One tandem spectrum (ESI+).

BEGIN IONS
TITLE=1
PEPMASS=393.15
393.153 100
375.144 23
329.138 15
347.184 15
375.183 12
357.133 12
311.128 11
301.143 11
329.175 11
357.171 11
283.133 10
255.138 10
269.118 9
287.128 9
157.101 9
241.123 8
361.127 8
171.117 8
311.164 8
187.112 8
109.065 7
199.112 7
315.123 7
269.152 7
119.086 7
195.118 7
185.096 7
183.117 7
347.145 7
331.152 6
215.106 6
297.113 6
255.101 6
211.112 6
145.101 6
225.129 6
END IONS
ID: Reads as metal adduct ion. It comes off at 5.5 min.

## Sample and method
Source given for the study: environmental samples
Acquired on: Q Exactive
Run details: extract: PPL solid phase extraction; setting: coral reef; material: coral reef seawater dissolved organic matter
Project: Coral Reef DOM - HRAMP
